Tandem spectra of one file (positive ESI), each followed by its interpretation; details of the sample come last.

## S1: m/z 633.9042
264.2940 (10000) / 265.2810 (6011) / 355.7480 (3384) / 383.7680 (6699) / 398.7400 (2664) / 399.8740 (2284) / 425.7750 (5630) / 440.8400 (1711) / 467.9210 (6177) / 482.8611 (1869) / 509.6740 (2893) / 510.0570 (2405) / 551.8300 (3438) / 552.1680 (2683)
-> Likely inorganic or metal-containing ion. Estimated probability 0.65. It comes off at 37.3 min.

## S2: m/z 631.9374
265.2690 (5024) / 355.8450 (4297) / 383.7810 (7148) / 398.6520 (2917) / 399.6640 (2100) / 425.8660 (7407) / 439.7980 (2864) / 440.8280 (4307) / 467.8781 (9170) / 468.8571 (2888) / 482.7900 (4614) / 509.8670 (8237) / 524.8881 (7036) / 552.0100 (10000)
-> Likely inorganic or metal-containing ion. Estimated probability 0.65. It comes off at 37.2 min.

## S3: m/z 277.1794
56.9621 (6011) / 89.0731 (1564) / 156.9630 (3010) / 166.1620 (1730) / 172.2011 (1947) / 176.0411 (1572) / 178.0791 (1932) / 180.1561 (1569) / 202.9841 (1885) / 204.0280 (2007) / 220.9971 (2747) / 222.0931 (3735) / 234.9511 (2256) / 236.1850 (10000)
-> Formula: undetermined. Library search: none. It comes off at 37.7 min.

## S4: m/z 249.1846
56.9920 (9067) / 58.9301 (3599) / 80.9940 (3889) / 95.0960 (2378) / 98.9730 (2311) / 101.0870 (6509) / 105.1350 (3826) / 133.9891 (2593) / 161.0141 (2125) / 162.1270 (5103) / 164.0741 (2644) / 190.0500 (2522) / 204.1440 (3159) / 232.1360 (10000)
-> Formula: undetermined. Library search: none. It comes off at 37.6 min.

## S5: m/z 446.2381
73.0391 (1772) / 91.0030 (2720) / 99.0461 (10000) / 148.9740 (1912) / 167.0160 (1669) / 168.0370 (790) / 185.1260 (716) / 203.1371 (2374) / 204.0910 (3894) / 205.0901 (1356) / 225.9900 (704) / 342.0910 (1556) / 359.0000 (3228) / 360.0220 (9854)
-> Tentative composition C21H36NO9+. Much of the strong signal is not assigned to this ion. It comes off at 37.3 min.

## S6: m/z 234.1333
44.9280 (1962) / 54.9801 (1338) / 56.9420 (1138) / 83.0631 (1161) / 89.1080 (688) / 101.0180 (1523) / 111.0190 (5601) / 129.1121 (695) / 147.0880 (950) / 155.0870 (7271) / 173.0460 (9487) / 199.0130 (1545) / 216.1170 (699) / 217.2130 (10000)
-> Formula: undetermined. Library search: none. It comes off at 37.3 min.

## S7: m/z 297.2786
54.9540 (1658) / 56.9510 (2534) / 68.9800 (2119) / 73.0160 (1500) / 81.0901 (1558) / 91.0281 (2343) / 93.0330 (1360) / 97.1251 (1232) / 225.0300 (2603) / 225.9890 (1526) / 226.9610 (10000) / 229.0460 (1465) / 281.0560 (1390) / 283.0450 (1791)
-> Formula: undetermined. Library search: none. It comes off at 37.8 min.

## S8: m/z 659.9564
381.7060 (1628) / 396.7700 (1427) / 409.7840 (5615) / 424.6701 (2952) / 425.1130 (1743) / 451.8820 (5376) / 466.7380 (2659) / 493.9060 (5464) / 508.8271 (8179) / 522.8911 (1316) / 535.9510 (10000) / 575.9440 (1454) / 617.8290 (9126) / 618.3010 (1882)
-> Likely inorganic or metal-containing ion. Estimated probability 0.65. It comes off at 37.1 min.

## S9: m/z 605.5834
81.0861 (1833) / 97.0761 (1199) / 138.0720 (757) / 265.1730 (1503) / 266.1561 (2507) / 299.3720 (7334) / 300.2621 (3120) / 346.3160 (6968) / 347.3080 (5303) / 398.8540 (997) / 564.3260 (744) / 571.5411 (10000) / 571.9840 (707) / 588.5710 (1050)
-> Formula: undetermined. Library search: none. It comes off at 37.4 min.

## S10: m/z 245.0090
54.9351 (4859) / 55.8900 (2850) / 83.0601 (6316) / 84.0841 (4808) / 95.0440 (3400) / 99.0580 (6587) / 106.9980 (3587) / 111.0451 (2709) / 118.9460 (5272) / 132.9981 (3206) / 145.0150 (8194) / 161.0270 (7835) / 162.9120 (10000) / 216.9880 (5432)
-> Formula: undetermined. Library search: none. It comes off at 37.7 min.

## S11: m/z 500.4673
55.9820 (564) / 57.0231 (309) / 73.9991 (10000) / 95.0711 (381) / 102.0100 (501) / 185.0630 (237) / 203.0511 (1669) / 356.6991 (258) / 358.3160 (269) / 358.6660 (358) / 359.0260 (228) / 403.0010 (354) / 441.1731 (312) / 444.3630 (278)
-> Tentative composition C30H62NO4+. Estimated probability 0.59. It comes off at 37.4 min.

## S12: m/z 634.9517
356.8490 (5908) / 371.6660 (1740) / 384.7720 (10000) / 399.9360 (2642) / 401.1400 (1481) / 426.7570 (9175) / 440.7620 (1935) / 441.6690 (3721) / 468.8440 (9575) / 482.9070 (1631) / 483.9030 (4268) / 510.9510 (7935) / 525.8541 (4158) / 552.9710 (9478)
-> Likely inorganic or metal-containing ion. Estimated probability 0.65. It comes off at 37.4 min.

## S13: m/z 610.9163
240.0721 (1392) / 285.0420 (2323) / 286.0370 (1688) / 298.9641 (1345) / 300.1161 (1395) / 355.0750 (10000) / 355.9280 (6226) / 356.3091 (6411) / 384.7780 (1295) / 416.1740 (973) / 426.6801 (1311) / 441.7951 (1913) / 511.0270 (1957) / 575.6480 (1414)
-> Formula: undetermined. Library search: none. It comes off at 37.3 min.

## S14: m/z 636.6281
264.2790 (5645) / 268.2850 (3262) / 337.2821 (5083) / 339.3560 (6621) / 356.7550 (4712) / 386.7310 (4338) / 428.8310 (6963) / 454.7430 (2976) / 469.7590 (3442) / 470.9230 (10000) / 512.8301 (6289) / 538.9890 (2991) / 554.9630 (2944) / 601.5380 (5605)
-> Likely inorganic or metal-containing ion. Estimated probability 0.65. It comes off at 37.0 min.

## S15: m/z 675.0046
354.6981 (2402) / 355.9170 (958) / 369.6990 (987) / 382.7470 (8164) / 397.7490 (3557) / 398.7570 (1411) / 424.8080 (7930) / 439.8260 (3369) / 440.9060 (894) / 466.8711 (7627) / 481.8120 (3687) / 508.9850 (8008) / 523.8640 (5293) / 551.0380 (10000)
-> Likely inorganic or metal-containing ion. Estimated probability 0.65. It comes off at 37.4 min.

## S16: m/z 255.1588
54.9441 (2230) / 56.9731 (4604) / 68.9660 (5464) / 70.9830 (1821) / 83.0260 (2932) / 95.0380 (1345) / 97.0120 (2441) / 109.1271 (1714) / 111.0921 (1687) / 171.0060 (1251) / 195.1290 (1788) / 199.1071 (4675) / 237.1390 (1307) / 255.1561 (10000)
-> Formula: undetermined. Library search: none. It comes off at 37.8 min.

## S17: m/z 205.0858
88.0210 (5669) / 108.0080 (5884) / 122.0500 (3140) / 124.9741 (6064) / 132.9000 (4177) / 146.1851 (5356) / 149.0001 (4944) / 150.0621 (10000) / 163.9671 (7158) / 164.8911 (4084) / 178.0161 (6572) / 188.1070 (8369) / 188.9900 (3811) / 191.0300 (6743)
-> Formula: undetermined. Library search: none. It comes off at 37.6 min.

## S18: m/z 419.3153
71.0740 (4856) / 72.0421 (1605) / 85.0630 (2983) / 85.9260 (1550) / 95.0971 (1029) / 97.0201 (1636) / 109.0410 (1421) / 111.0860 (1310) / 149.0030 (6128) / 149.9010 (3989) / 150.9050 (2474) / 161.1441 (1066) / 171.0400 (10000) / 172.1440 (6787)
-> Formula: undetermined. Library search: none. It comes off at 37.7 min.

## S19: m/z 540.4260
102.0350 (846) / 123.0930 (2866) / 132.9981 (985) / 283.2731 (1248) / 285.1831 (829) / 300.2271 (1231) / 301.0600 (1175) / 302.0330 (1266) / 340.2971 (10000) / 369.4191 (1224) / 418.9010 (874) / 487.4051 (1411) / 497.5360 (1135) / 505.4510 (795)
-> Tentative composition C31H58NO6+. It comes off at 37.5 min.

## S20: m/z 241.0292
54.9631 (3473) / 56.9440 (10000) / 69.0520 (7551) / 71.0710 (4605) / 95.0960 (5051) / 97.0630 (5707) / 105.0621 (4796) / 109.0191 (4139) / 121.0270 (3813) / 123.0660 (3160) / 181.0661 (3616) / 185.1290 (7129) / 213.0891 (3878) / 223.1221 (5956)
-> Formula: undetermined. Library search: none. It comes off at 37.3 min.

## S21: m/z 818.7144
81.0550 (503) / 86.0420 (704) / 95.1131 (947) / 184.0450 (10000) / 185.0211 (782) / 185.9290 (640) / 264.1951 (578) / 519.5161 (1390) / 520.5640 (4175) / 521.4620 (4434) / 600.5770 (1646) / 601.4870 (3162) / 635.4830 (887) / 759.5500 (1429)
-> Tentative composition C51H94NO6+. What was isolated is the M+2 isotope of that ion. It comes off at 37.3 min.

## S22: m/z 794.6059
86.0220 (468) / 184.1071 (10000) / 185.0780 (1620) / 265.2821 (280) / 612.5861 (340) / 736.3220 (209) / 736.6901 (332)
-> Tentative composition C46H85NO7P+. Much of the strong signal is not assigned to this ion. It comes off at 37.5 min.

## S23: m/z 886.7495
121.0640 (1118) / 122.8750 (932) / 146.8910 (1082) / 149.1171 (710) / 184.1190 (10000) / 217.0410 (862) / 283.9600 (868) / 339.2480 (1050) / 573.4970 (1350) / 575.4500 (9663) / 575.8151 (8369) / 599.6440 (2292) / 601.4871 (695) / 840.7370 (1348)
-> Tentative composition C55H100NO7+. Another ion of the same compound would help confirm this. Much of the strong signal is not assigned to this ion. It comes off at 37.7 min.

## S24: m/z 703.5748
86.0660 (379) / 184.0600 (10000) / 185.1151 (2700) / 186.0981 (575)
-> Tentative composition C39H80N2O6P+. This scan alone may not settle the call. It comes off at 37.3 min.

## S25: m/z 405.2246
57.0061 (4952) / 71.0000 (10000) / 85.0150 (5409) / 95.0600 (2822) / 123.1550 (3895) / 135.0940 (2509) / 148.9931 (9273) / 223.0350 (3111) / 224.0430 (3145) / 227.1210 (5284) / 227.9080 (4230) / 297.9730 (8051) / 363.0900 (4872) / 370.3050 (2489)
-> Tentative composition C21H34NaO6+. Another ion of the same compound would help confirm this. Much of the strong signal is not assigned to this ion. It comes off at 37.3 min.

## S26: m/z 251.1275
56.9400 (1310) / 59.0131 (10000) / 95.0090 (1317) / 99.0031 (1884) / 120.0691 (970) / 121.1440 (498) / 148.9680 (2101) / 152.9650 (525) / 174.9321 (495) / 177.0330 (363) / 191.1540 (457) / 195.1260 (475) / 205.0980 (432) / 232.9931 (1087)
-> Tentative composition C14H19O4+. Estimated probability 0.57. It comes off at 37.3 min.
Assigned peaks: 59.0131 = C2H3O2+

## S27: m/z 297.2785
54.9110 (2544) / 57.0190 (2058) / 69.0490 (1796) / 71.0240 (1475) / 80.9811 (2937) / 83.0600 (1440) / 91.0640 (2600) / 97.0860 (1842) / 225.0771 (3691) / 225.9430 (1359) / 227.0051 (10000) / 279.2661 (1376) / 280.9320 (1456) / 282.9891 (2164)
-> Neutral losses: H2O to 279.2661. Formula: undetermined. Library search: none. It comes off at 37.2 min.

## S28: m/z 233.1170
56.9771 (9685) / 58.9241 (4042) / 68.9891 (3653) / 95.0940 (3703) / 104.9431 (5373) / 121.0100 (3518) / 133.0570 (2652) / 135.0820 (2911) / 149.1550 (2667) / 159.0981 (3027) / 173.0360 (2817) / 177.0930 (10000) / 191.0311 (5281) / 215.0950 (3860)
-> Tentative composition C14H17O3+. The call may need more than this one scan. Much of the strong signal is not assigned to this ion. It comes off at 37.3 min.

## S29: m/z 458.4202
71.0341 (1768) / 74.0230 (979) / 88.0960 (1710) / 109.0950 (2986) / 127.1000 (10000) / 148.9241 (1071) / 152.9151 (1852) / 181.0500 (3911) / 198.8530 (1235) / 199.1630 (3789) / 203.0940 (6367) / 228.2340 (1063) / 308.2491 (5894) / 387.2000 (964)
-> Tentative composition C27H56NO4+. It comes off at 37.7 min.

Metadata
Organism: Homo sapiens
Acquired on: Orbitrap Eclipse
Method: MS/MS in quadrupole linear ion trap
Material: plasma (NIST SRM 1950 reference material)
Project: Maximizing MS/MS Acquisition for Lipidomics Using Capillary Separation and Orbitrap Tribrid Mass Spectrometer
